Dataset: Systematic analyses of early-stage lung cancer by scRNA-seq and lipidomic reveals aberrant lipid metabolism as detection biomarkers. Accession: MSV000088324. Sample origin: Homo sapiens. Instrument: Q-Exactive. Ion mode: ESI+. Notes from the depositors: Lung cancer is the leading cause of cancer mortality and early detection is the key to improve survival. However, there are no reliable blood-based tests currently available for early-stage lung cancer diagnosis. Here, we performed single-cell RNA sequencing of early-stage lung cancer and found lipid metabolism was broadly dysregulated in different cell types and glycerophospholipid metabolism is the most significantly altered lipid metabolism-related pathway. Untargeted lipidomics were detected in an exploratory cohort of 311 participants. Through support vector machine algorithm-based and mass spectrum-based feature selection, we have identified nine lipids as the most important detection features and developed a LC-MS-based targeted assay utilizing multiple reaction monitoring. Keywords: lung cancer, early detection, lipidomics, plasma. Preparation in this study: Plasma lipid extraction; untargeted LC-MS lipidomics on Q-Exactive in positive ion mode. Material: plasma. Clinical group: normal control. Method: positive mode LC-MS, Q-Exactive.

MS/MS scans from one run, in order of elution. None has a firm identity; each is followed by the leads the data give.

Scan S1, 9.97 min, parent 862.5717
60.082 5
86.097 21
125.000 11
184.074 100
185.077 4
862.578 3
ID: By mass alone: 86.097 C5H12N+, 60.082 C3H10N+. No confident formula. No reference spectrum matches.

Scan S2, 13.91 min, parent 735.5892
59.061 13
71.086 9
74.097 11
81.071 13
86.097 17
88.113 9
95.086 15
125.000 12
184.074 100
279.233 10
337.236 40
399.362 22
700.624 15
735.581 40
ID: By mass alone: 95.086 C7H11+, 86.097 C5H12N+, 81.071 C6H9+, 74.097 C4H12N+, 59.061 C2H7N2+. No confident formula. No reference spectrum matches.

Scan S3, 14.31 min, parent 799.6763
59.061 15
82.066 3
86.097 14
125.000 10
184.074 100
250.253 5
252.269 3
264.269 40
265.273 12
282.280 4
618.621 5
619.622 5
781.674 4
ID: By mass alone: 86.097 C5H12N+, 59.061 C2H7N2+. No confident formula. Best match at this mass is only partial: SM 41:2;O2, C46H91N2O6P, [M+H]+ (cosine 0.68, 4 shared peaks).

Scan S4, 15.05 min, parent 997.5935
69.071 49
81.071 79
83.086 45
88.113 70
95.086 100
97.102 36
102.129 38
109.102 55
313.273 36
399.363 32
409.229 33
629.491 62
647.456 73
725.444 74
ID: By mass alone: 109.102 C8H13+, 95.086 C7H11+, 88.113 C5H14N+, 81.071 C6H9+, 69.071 C5H9+. No confident formula. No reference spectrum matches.

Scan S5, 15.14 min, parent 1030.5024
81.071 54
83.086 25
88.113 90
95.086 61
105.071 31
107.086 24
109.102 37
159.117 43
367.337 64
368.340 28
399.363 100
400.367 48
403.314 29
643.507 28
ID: By mass alone: 109.102 C8H13+, 105.071 C8H9+, 95.086 C7H11+, 88.113 C5H14N+, 81.071 C6H9+. No confident formula. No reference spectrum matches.

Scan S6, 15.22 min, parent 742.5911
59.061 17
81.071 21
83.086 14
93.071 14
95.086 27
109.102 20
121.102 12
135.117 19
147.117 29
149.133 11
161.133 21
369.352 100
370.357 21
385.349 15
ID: By mass alone: 161.133 C12H17+, 109.102 C8H13+, 95.086 C7H11+, 81.071 C6H9+, 59.061 C2H7N2+. No confident formula. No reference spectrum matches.

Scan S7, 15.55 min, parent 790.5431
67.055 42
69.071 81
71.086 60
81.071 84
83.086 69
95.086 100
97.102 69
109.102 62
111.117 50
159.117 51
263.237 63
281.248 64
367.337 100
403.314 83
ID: By mass alone: 97.102 C7H13+, 95.086 C7H11+, 83.086 C6H11+, 81.071 C6H9+, 69.071 C5H9+. No confident formula. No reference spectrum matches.

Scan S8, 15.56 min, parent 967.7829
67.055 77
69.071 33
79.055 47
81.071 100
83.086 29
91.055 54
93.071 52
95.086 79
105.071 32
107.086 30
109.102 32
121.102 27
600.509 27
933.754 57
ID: By mass alone: 95.086 C7H11+, 93.071 C7H9+, 91.055 C7H7+, 81.071 C6H9+, 67.055 C5H7+. No confident formula. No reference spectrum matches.
